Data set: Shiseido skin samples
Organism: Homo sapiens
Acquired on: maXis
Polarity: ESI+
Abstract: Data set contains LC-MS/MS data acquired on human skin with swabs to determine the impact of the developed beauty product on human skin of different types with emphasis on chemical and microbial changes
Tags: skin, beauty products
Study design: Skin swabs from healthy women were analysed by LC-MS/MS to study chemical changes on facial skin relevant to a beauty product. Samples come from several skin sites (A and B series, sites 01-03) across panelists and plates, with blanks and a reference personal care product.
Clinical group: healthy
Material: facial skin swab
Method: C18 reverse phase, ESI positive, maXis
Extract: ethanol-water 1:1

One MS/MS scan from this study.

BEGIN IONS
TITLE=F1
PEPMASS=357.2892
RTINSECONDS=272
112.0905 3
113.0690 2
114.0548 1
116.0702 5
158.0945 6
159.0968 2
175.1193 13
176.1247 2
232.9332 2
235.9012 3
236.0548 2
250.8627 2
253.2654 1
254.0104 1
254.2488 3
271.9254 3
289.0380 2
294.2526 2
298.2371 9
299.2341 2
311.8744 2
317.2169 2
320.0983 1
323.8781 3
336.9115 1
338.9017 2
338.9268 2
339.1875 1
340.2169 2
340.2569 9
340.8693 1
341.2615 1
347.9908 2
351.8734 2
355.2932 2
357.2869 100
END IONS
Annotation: [M+H]+ of C18H36N4O3; a weak lead is Arg-C12:0, CCCCCCCCCCCC(=O)NC(CCCNC(=N)N)C(=O)O or something close to it. Class: Carboxylic acids and derivatives. (p = 0.58).
Assigned peaks: 357.2869 = C18H37N4O3+ (precursor) | 340.2569 = C18H34N3O3+ (loss of NH3) | 299.2341 = C16H31N2O3+ (loss of C2H6N2) | 298.2371 = C17H32NO3+ (loss of CH5N3) | 294.2526 = C17H32N3O+ (loss of CH5NO2) | 254.2488 = C16H32NO+ | 253.2654 = C16H33N2+ | 175.1193 = C6H15N4O2+ | 116.0702 = C5H10NO2+ | 114.0548 = C5H8NO2+
Structure candidates for C18H36N4O3 [M+H]+, most likely first: 45% Arg-C12:0, CCCCCCCCCCCC(=O)NC(CCCNC(=N)N)C(=O)O | 55% none of these
